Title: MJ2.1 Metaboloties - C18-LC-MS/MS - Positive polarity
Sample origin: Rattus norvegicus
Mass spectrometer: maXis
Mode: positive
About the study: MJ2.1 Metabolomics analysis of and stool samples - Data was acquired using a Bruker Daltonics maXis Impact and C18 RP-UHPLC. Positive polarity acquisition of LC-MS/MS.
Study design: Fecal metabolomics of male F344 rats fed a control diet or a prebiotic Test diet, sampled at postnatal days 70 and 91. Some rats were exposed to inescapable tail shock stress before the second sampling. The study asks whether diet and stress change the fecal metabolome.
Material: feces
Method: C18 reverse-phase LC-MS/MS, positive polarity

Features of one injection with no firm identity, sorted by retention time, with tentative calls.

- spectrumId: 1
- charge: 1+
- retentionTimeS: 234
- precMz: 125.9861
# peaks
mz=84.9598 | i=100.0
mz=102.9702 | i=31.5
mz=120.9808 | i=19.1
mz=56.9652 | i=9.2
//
Likely calcium adduct ion: CaC3H4NO2+. Estimated probability 0.65.

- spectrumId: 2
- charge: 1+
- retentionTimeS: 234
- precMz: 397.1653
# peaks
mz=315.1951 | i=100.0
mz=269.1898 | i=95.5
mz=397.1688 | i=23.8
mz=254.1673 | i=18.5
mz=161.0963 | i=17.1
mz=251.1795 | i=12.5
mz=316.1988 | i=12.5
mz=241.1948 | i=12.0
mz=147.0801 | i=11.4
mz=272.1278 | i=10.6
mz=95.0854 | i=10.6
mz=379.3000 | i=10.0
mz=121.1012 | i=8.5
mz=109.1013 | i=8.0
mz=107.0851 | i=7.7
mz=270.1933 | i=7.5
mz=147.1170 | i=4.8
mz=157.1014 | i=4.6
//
Low-mass fragments fit 121.1012 C9H13+, 109.1013 C8H13+, 107.0851 C8H11+, 95.0854 C7H11+. Formula: undetermined. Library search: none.

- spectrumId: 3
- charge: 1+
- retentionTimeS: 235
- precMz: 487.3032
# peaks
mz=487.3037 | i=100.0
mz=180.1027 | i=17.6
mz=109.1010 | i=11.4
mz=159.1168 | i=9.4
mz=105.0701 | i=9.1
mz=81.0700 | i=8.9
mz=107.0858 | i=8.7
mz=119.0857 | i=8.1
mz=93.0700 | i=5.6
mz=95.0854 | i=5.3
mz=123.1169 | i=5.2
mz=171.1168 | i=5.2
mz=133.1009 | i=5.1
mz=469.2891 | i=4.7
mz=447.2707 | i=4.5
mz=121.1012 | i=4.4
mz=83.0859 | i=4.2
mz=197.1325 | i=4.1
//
C27H44NaO6+; most likely C27H44O6 as [M+Na]+. No structure assigned. This scan alone may not settle the call. Estimated probability 0.90.
Candidates for C27H44O6 [M+Na]+, with the chance of each: Ecdysone, CC(C(O)CCC(C)(C)O)C1CCC2(O)C3=CC(=O)C4CC(O)C(O)CC4(C)C3CCC12C: 0.17; Ponasterone A, CC(C)CCC(O)C(C)(O)C1CCC2(O)C3=CC(=O)C4CC(O)C(O)CC4(C)C3CCC12C: 0.08; CC(C)(O)CCC(O)C(C)(O)C1CCC2C3=CC(=O)C4CC(O)C(O)CC4(C)C3CCC21C: 0.06; 2-Deoxy-20-hydroxyecdysone, CC(C)(O)CCC(O)C(C)(O)C1CCC2(O)C3=CC(=O)C4CC(O)CCC4(C)C3CCC12C: 0.04; none of these: 0.65
Peak formulas, by exact mass: m/z 81.0700 C6H9+; m/z 83.0859 C6H11+; m/z 93.0700 C7H9+; m/z 95.0854 C7H11+; m/z 105.0701 C8H9+; m/z 107.0858 C8H11+; m/z 109.1010 C8H13+; m/z 119.0857 C9H11+; m/z 121.1012 C9H13+; m/z 123.1169 C9H15+; m/z 133.1009 C10H13+; m/z 159.1168 C12H15+; m/z 171.1168 C13H15+; m/z 197.1325 C15H17+; m/z 447.2707 C24H40NaO6+ loss of C3H4; m/z 487.3037 C27H44NaO6+ (precursor)

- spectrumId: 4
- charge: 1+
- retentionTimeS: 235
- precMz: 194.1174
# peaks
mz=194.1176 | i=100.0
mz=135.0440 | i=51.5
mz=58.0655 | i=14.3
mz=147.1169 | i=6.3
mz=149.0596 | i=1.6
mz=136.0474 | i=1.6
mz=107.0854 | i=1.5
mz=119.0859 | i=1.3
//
[M]+ of C11H16NO2; best candidate, uncertain: (4-carboxyphenyl)methyl-trimethylazanium, C[N+](C)(C)Cc1ccc(C(=O)O)cc1. Estimated probability 0.56.
Candidates for C11H16NO2 [M]+, with the chance of each: (4-carboxyphenyl)methyl-trimethylazanium, C[N+](C)(C)Cc1ccc(C(=O)O)cc1: 0.56; (3-carboxyphenyl)methyl-trimethylazanium, C[N+](C)(C)Cc1cccc(C(=O)O)c1: 0.06; none of these: 0.38
Peak formulas, by exact mass: m/z 58.0655 C3H8N+ loss of C8H8O2; m/z 135.0440 C8H7O2+ loss of C3H9N; m/z 194.1176 C11H16NO2+ (precursor)

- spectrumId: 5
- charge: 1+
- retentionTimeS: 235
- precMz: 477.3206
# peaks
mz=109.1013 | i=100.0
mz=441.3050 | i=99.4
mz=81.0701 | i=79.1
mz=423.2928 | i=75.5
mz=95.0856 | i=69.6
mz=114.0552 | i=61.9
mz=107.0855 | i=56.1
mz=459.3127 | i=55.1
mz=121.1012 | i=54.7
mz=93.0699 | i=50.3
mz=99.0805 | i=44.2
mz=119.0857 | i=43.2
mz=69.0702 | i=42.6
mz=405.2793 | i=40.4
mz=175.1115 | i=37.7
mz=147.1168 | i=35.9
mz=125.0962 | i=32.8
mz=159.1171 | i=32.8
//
Low-mass fragments fit 159.1171 C12H15+, 147.1168 C11H15+, 125.0962 C8H13O+, 121.1012 C9H13+, 119.0857 C9H11+, 114.0552 C5H8NO2+, 109.1013 C8H13+, 107.0855 C8H11+, 99.0805 C6H11O+, 95.0856 C7H11+, 93.0699 C7H9+, 81.0701 C6H9+, 69.0702 C5H9+. Formula: undetermined. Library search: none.

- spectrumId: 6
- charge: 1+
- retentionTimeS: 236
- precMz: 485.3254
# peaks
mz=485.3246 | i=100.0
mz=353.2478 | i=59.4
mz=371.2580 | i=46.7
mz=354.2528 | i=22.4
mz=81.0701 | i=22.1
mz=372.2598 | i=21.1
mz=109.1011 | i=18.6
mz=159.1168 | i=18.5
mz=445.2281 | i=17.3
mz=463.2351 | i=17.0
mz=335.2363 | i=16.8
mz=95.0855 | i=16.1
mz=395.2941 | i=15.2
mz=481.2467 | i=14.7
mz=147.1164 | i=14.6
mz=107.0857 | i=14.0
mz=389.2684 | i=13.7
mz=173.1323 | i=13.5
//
Best ion formula, uncertain: C30H45O5+. Estimated probability 0.80.
Peak formulas, by exact mass: m/z 81.0701 C6H9+; m/z 95.0855 C7H11+; m/z 107.0857 C8H11+; m/z 109.1011 C8H13+; m/z 147.1164 C11H15+; m/z 159.1168 C12H15+; m/z 173.1323 C13H17+; m/z 335.2363 C24H31O+ loss of C6H14O4; m/z 353.2478 C24H33O2+ loss of C6H12O3; m/z 371.2580 C24H35O3+ loss of C6H10O2; m/z 389.2684 C24H37O4+ loss of C6H8O; m/z 395.2941 C27H39O2+ loss of C3H6O3; m/z 485.3246 C30H45O5+ (precursor)

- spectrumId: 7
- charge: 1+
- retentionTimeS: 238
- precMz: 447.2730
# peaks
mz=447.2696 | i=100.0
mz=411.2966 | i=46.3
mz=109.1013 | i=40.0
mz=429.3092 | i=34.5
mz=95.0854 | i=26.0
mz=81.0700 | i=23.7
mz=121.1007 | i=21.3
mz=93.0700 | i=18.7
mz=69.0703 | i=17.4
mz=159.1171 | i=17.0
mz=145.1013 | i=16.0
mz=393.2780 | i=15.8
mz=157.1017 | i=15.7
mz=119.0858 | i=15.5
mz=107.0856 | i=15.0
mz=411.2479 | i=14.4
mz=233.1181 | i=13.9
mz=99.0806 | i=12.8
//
Mass differences fit HCl to 411.2966. Low-mass fragments fit 159.1171 C12H15+, 157.1017 C12H13+, 145.1013 C11H13+, 121.1007 C9H13+, 119.0858 C9H11+, 109.1013 C8H13+, 107.0856 C8H11+, 99.0806 C6H11O+, 95.0854 C7H11+, 93.0700 C7H9+, 81.0700 C6H9+, 69.0703 C5H9+. Formula: undetermined. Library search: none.

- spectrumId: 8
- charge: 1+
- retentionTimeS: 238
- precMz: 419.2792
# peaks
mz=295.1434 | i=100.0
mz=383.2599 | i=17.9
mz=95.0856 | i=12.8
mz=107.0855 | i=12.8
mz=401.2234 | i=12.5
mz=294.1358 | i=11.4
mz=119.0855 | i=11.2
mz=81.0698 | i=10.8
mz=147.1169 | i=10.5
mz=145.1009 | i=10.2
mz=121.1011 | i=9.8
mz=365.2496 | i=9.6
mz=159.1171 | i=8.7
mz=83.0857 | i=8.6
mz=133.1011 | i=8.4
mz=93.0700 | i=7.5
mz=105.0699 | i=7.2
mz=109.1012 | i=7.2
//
Best ion formula, uncertain: C25H39O5+. Some main peaks are unassigned, so the spectrum may be mixed.

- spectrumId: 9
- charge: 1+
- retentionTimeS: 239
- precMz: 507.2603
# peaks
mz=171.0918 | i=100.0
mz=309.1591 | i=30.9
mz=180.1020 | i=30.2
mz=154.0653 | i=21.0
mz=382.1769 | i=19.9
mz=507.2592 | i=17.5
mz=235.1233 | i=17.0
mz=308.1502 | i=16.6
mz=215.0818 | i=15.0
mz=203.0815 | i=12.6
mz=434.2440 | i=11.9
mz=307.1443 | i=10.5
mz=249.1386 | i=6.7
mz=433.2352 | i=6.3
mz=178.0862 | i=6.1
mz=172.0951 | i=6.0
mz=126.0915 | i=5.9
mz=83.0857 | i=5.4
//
Best ion formula, uncertain: C28H35N4O5+. Estimated probability 0.54.
Peak formulas, by exact mass: m/z 83.0857 C6H11+; m/z 126.0915 C7H12NO+; m/z 154.0653 C11H8N+; m/z 171.0918 C11H11N2+; m/z 178.0862 C10H12NO2+; m/z 180.1020 C10H14NO2+; m/z 203.0815 C11H11N2O2+; m/z 215.0818 C12H11N2O2+; m/z 235.1233 C16H15N2+; m/z 249.1386 C17H17N2+; m/z 307.1443 C19H19N2O2+; m/z 308.1502 C16H22NO5+ loss of C12H13N3; m/z 309.1591 C19H21N2O2+ loss of C9H14N2O3; m/z 382.1769 C21H24N3O4+ loss of C7H11NO; m/z 434.2440 C26H32N3O3+ loss of C2H3NO2; m/z 507.2592 C28H35N4O5+ (precursor)

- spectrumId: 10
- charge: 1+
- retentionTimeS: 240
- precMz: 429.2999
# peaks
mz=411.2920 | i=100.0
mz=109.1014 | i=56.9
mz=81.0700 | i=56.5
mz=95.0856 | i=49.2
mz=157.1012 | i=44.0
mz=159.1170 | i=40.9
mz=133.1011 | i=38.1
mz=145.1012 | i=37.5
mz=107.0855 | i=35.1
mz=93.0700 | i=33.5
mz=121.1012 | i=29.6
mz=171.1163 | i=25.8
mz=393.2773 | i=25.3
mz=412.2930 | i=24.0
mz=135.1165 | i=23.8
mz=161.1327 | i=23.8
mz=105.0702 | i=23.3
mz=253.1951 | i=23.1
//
Composition C27H41O4+; not identified further. Estimated probability 1.00.
Peak formulas, by exact mass: m/z 81.0700 C6H9+; m/z 93.0700 C7H9+; m/z 95.0856 C7H11+; m/z 105.0702 C8H9+; m/z 107.0855 C8H11+; m/z 109.1014 C8H13+; m/z 121.1012 C9H13+; m/z 133.1011 C10H13+; m/z 135.1165 C10H15+; m/z 145.1012 C11H13+; m/z 157.1012 C12H13+; m/z 159.1170 C12H15+; m/z 161.1327 C12H17+; m/z 171.1163 C13H15+; m/z 253.1951 C19H25+ loss of C8H16O4; m/z 393.2773 C27H37O2+ loss of 2 H2O

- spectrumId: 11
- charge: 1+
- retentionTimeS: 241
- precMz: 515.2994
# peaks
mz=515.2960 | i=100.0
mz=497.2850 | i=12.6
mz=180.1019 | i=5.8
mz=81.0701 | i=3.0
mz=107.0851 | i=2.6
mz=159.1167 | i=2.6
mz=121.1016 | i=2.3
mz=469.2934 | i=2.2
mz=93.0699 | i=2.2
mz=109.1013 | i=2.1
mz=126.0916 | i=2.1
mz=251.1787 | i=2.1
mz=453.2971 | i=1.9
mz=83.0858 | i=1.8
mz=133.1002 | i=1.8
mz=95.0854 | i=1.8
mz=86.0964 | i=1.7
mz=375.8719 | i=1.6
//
Mass differences fit CH2O2 to 469.2934. Low-mass fragments fit 159.1167 C12H15+, 126.0916 C7H12NO+, 121.1016 C9H13+, 109.1013 C8H13+, 107.0851 C8H11+, 95.0854 C7H11+, 93.0699 C7H9+, 86.0964 C5H12N+, 83.0858 C6H11+, 81.0701 C6H9+. Formula: undetermined. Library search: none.

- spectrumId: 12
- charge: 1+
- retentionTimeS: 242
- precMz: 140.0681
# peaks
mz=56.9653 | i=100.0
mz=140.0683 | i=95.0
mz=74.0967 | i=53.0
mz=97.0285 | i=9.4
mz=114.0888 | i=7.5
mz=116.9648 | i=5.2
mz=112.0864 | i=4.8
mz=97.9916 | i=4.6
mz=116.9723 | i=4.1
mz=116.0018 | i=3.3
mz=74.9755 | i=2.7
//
Formula: undetermined. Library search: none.

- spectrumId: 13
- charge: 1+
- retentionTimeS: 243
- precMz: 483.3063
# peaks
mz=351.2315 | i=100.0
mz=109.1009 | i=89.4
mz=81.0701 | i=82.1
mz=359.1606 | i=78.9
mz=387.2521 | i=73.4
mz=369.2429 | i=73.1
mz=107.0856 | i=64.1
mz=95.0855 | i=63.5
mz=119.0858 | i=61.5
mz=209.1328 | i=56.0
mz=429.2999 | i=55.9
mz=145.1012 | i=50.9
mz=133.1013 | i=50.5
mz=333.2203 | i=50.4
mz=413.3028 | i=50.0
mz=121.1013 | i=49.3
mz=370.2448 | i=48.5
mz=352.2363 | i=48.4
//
Low-mass fragments fit 145.1012 C11H13+, 133.1013 C10H13+, 121.1013 C9H13+, 119.0858 C9H11+, 109.1009 C8H13+, 107.0856 C8H11+, 95.0855 C7H11+, 81.0701 C6H9+. Candidate ion formulas, none certain: C25H43N2O7+ (90% of fragment height). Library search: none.

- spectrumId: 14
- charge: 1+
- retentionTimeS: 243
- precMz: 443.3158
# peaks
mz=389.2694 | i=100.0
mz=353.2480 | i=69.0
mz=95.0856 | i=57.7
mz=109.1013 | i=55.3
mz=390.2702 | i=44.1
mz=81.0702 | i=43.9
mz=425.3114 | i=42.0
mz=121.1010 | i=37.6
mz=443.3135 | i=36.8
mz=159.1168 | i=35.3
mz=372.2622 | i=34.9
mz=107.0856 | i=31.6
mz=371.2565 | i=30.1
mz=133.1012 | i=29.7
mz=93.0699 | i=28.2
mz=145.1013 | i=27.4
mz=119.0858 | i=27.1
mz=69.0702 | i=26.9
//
Composition C28H43O4+; not identified further. This scan alone may not settle the call. Estimated probability 0.97.
Peak formulas, by exact mass: m/z 69.0702 C5H9+; m/z 81.0702 C6H9+; m/z 93.0699 C7H9+; m/z 95.0856 C7H11+; m/z 107.0856 C8H11+; m/z 109.1013 C8H13+; m/z 119.0858 C9H11+; m/z 121.1010 C9H13+; m/z 133.1012 C10H13+; m/z 145.1013 C11H13+; m/z 159.1168 C12H15+; m/z 353.2480 C24H33O2+ loss of C4H10O2; m/z 371.2565 C24H35O3+ loss of C4H8O; m/z 389.2694 C24H37O4+ loss of C4H6; m/z 443.3135 C28H43O4+ (precursor)

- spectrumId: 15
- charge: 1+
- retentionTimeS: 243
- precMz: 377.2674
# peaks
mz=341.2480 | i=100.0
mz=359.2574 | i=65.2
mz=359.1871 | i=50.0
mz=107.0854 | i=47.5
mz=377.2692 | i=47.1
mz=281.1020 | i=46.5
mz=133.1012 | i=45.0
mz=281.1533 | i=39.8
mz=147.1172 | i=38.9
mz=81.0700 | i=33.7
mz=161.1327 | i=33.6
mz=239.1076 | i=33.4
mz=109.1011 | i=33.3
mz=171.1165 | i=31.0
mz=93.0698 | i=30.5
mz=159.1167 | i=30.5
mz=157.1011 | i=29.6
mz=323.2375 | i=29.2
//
Best ion formula, uncertain: C23H37O4+. This ion alone may not settle the call. Estimated probability 0.77.
Peak formulas, by exact mass: m/z 81.0700 C6H9+; m/z 93.0698 C7H9+; m/z 107.0854 C8H11+; m/z 109.1011 C8H13+; m/z 133.1012 C10H13+; m/z 147.1172 C11H15+; m/z 157.1011 C12H13+; m/z 159.1167 C12H15+; m/z 161.1327 C12H17+; m/z 171.1165 C13H15+; m/z 323.2375 C23H31O+ loss of 3 H2O; m/z 341.2480 C23H33O2+ loss of 2 H2O; m/z 359.2574 C23H35O3+ loss of H2O; m/z 377.2692 C23H37O4+ (precursor)

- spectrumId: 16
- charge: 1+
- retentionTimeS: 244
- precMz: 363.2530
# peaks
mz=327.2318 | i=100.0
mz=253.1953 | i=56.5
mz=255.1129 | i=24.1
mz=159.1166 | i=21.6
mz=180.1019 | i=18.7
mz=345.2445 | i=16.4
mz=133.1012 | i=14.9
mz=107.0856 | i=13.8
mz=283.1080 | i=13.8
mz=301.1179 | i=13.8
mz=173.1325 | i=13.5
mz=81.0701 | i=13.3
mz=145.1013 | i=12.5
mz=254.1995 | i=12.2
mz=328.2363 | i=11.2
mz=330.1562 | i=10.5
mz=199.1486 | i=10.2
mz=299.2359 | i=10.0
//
C22H35O4+; most likely C22H34O4 as [M+H]+. No structure assigned. Likely class: Steroids and steroid derivatives. Estimated probability 0.81.
Candidates, with the chance of each: Dinorhyocholic acid, CC(C(=O)O)C1CCC2C3C(O)C(O)C4CC(O)CCC4(C)C3CCC12C as [M+H-H2O]+: 0.12; CC1C(=O)OC2CC3C4CCC5CC(O)C(O)CC5(C)C4CCC3(C)C21 as [M+H]+: 0.09; CC(C(=O)O)C1CCC2C3CCC4CC(O)CCC4(C)C3C(=O)CC12C as [M+H]+: 0.08; Dinoravicholic acid, CC(C(=O)O)C1C(O)CC2C3C(O)CC4CC(O)CCC4(C)C3CCC21C as [M+H-H2O]+: 0.07; none of these: 0.64
Peak formulas, by exact mass: m/z 81.0701 C6H9+; m/z 107.0856 C8H11+; m/z 133.1012 C10H13+; m/z 145.1013 C11H13+; m/z 159.1166 C12H15+; m/z 173.1325 C13H17+ loss of C9H18O4; m/z 199.1486 C15H19+ loss of C7H16O4; m/z 253.1953 C19H25+ loss of C3H10O4; m/z 299.2359 C21H31O+ loss of CH2O2 + H2O; m/z 327.2318 C22H31O2+ loss of 2 H2O

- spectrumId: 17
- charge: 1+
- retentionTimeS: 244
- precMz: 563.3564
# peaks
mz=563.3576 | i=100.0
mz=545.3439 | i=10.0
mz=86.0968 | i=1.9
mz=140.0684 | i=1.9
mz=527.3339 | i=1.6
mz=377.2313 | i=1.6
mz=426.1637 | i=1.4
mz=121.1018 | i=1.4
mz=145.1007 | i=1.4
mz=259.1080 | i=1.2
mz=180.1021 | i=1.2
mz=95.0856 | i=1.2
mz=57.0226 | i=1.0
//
Mass differences fit 2 H2O to 527.3339. Low-mass fragments fit 145.1007 C11H13+, 121.1018 C9H13+, 95.0856 C7H11+, 86.0968 C5H12N+. Candidate ion formulas, none certain: C31H48N4NaO4+ (87% of fragment height). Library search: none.

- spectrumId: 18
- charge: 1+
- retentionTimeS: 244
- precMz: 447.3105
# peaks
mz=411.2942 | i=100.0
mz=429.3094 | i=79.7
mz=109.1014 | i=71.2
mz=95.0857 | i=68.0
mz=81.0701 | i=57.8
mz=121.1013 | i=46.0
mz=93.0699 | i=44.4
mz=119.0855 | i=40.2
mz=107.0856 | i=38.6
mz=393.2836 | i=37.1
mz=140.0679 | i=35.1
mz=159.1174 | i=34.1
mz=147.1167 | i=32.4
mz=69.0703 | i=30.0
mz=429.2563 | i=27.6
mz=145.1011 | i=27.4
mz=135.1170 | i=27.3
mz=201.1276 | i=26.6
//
Composition C27H43O5+; not identified further. Likely class: Steroids and steroid derivatives. Estimated probability 1.00.
Peak formulas, by exact mass: m/z 69.0703 C5H9+; m/z 81.0701 C6H9+; m/z 93.0699 C7H9+; m/z 95.0857 C7H11+; m/z 107.0856 C8H11+; m/z 109.1014 C8H13+; m/z 119.0855 C9H11+; m/z 121.1013 C9H13+; m/z 135.1170 C10H15+; m/z 145.1011 C11H13+; m/z 147.1167 C11H15+; m/z 159.1174 C12H15+; m/z 201.1276 C14H17O+

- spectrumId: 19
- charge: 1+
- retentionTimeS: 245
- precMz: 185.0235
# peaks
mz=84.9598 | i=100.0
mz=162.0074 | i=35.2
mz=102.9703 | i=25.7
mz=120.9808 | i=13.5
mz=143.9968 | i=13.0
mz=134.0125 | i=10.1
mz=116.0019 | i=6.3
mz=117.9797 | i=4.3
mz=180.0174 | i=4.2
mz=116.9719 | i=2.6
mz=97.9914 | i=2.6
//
Likely calcium adduct ion: CaC5H9N2O3+. Estimated probability 0.93.

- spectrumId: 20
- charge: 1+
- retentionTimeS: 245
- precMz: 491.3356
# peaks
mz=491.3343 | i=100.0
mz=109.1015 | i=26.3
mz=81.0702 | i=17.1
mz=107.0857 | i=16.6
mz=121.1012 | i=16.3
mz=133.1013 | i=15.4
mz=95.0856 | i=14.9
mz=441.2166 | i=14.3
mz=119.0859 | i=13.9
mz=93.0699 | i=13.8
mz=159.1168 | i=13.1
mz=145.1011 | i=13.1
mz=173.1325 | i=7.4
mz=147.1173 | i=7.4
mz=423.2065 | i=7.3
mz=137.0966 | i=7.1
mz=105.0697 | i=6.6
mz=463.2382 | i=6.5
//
Best ion formula, uncertain: C27H48NaO6+. Estimated probability 0.50.
Peak formulas, by exact mass: m/z 81.0702 C6H9+; m/z 93.0699 C7H9+; m/z 95.0856 C7H11+; m/z 105.0697 C8H9+; m/z 107.0857 C8H11+; m/z 109.1015 C8H13+; m/z 119.0859 C9H11+; m/z 121.1012 C9H13+; m/z 133.1013 C10H13+; m/z 137.0966 C9H13O+; m/z 145.1011 C11H13+; m/z 147.1173 C11H15+; m/z 159.1168 C12H15+; m/z 173.1325 C13H17+; m/z 491.3343 C27H48NaO6+ (precursor)

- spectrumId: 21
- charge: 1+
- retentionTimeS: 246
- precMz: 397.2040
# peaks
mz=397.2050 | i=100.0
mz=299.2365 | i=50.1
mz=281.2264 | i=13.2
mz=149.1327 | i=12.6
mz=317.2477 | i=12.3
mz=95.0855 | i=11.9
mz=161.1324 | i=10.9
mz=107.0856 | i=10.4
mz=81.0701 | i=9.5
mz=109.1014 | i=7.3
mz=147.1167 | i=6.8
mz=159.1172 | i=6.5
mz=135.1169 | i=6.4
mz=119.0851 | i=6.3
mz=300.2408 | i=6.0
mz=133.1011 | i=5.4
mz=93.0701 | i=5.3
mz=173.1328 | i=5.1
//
C21H33O5S+; most likely C21H32O5S as [M+H]+. No structure assigned. Likely class: Steroids and steroid derivatives. Estimated probability 0.86.
Candidates for C21H32O5S [M+H]+, with the chance of each: CC(=O)C1=CCC2C3CCC4CC(OS(=O)(=O)O)CCC4(C)C3CCC12C (in silico): 0.09; CC(=O)C1CCC2C3CC=C4CCCC(OS(=O)(=O)O)C4(C)C3CCC12C: 0.03; none of these: 0.88
Peak formulas, by exact mass: m/z 81.0701 C6H9+; m/z 93.0701 C7H9+; m/z 95.0855 C7H11+; m/z 107.0856 C8H11+; m/z 109.1014 C8H13+; m/z 119.0851 C9H11+; m/z 133.1011 C10H13+; m/z 135.1169 C10H15+; m/z 147.1167 C11H15+; m/z 149.1327 C11H17+; m/z 159.1172 C12H15+; m/z 161.1324 C12H17+; m/z 173.1328 C13H17+; m/z 299.2365 C21H31O+ loss of H2O4S; m/z 317.2477 C21H33O2+ loss of SO3; m/z 397.2050 C21H33O5S+ (precursor)

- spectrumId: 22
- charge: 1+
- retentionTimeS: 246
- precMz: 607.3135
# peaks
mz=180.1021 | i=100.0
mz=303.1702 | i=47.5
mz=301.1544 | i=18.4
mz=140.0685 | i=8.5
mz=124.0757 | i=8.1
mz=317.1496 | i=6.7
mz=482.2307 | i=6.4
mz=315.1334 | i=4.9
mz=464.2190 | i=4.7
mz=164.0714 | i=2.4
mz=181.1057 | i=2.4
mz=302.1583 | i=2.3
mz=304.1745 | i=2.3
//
C33H43N4O7+; most likely C33H42N4O7 as [M+H]+. No structure assigned. Likely class: Tetrapyrroles and derivatives. Estimated probability 0.89.
Peak formulas, by exact mass: m/z 124.0757 C7H10NO+; m/z 180.1021 C10H14NO2+; m/z 301.1544 C17H21N2O3+; m/z 303.1702 C17H23N2O3+; m/z 315.1334 C17H19N2O4+; m/z 317.1496 C17H21N2O4+; m/z 464.2190 C26H30N3O5+ loss of C7H13NO2

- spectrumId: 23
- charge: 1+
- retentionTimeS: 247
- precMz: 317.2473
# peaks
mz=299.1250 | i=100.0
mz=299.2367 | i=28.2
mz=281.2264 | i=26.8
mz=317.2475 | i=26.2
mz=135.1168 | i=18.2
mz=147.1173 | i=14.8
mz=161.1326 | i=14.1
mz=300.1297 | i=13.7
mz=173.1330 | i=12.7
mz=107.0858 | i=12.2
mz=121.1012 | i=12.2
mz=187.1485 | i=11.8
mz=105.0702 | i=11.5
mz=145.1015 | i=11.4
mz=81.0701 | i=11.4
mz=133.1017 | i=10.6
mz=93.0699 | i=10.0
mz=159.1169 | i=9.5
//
Composition C21H33O2+; not identified further. Likely class: Steroids and steroid derivatives. Estimated probability 1.00.
Peak formulas, by exact mass: m/z 81.0701 C6H9+; m/z 93.0699 C7H9+; m/z 105.0702 C8H9+; m/z 107.0858 C8H11+; m/z 121.1012 C9H13+ loss of C12H20O2; m/z 133.1017 C10H13+ loss of C11H20O2; m/z 135.1168 C10H15+ loss of C11H18O2; m/z 145.1015 C11H13+ loss of C10H20O2; m/z 147.1173 C11H15+ loss of C10H18O2; m/z 159.1169 C12H15+ loss of C9H18O2; m/z 161.1326 C12H17+ loss of C9H16O2; m/z 173.1330 C13H17+ loss of C8H16O2; m/z 187.1485 C14H19+ loss of C7H14O2; m/z 281.2264 C21H29+ loss of 2 H2O; m/z 299.2367 C21H31O+ loss of H2O; m/z 317.2475 C21H33O2+ (precursor)

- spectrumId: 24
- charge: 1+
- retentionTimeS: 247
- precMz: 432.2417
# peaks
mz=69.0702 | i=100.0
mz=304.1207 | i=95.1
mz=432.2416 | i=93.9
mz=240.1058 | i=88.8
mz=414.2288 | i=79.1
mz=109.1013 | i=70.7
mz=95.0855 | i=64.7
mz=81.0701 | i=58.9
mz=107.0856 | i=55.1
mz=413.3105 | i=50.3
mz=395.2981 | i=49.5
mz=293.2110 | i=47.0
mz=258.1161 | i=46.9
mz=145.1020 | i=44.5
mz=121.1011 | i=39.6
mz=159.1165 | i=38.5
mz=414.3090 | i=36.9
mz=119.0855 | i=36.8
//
Best ion formula, uncertain: C21H38NO6S+. Estimated probability 0.50.
Peak formulas, by exact mass: m/z 69.0702 C5H9+; m/z 81.0701 C6H9+; m/z 95.0855 C7H11+; m/z 107.0856 C8H11+; m/z 109.1013 C8H13+; m/z 119.0855 C9H11+; m/z 121.1011 C9H13+; m/z 145.1020 C11H13+; m/z 159.1165 C12H15+; m/z 240.1058 C12H18NO2S+ loss of C9H20O4; m/z 258.1161 C12H20NO3S+ loss of C9H18O3; m/z 293.2110 C18H29O3+ loss of C3H9NO3S; m/z 304.1207 C13H22NO5S+ loss of C8H16O; m/z 414.2288 C21H36NO5S+ loss of H2O; m/z 432.2416 C21H38NO6S+ (precursor)

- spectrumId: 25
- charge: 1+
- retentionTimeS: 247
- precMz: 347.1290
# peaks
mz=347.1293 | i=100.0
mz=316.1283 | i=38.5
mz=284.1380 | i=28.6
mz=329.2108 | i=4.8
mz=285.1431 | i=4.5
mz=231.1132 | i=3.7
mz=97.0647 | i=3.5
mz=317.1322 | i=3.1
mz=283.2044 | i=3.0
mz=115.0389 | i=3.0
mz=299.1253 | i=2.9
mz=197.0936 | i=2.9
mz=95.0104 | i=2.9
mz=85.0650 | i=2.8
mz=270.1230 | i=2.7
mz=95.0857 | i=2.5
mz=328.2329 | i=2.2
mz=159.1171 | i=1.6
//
Low-mass fragments fit 115.0389 C5H7O3+, 95.0857 C7H11+, 85.0650 C5H9O+. Formula: undetermined. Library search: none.
